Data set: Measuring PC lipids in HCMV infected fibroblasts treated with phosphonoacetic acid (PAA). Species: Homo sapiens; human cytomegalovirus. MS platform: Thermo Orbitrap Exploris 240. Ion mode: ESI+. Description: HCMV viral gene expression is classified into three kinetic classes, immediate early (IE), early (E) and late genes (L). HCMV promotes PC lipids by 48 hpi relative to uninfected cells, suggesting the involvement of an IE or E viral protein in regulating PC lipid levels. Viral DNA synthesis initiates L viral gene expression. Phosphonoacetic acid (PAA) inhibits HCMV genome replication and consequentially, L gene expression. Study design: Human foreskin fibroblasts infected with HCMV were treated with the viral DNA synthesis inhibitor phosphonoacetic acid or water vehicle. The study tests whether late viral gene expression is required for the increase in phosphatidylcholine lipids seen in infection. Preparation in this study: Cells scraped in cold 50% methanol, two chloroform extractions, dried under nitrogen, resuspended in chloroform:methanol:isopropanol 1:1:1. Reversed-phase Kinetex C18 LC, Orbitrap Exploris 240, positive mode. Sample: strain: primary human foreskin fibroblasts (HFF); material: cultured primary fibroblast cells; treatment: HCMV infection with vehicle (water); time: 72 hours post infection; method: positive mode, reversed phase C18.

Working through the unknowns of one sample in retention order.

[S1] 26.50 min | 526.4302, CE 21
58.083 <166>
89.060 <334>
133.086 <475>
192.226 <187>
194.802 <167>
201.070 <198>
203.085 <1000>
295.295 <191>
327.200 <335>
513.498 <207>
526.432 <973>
Ion formula C27H60NO8+; adduct and structure open. A better scan would help confirm this.

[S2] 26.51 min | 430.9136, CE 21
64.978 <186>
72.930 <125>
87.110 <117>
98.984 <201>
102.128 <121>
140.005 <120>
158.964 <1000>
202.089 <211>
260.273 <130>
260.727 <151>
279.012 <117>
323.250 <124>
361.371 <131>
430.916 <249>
Likely inorganic or metal-containing ion. A better scan would help confirm this.

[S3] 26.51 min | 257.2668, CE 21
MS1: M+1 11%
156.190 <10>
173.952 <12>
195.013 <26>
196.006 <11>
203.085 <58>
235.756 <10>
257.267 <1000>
Ion formula probably C16H34NO+. The selected precursor is its M+1 isotope peak.

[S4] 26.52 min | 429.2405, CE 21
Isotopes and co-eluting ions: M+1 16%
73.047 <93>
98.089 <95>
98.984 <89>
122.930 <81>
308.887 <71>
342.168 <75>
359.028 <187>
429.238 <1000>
Likely siloxane background ion. A better scan would help confirm this.

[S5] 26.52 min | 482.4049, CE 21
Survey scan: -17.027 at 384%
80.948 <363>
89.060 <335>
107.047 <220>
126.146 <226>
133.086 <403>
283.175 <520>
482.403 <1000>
Likely formula C25H52O7 ([M+NH4]+, ion C25H56NO7+). Likely class: Organooxygen compounds. A better scan would help confirm this.
Peaks:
- 283.175 C12H27O7+ (C13H29N lost)
- 482.403 C25H56NO7+ precursor
Possible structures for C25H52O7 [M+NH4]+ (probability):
- CCCCCCCCCCCCCOCCOCCOCCOCCOCCOCCO, p=0.20
- CCCCCCCCCCCC(C)OCCOCCOCCOCCOCCOCCO (in silico), p=0.09
- other, p=0.71

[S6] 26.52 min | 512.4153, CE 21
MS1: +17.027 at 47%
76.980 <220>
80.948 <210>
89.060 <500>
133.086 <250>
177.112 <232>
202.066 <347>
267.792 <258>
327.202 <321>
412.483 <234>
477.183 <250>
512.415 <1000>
Likely formula C26H54O8 ([M+NH4]+, ion C26H58NO8+).

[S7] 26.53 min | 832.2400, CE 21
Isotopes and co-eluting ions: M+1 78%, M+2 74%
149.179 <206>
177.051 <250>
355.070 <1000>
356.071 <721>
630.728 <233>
Likely siloxane background ion. A better scan would help confirm this.

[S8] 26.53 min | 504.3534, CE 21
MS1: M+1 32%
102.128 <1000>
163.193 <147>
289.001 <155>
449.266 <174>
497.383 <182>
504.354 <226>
Ranked ion formulas (unconfirmed): C26H50NO8+ (score 0.10, explains 38%).

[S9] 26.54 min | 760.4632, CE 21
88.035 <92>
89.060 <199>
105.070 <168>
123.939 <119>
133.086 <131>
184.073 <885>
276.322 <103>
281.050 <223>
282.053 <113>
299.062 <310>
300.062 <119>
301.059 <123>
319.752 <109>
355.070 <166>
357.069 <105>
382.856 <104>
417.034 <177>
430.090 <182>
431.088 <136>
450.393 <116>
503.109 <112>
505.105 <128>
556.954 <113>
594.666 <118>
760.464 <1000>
Not annotated. The spectrum may be mixed.

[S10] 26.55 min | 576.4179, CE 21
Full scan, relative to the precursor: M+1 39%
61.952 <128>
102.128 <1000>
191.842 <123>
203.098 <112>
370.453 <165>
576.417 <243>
Ranked ion formulas (unconfirmed): C34H59NO4P+ (score 0.16, explains 54%).

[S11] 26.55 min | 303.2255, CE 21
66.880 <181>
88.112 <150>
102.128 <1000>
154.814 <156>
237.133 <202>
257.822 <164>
No confident match or formula.

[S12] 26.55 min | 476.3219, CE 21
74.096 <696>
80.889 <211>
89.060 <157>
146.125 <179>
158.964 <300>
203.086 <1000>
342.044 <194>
Unassigned.

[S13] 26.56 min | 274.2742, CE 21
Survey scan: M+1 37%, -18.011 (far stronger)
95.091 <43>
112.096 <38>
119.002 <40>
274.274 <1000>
Ion formula probably C16H36NO2+.

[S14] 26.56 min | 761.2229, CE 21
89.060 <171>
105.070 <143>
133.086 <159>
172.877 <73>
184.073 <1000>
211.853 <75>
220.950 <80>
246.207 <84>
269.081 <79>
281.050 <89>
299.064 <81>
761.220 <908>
Unknown. The spectrum may be mixed.

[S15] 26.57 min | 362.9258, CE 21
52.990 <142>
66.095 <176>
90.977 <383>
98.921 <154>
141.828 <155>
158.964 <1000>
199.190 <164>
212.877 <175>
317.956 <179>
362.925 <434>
Likely inorganic or metal-containing ion.
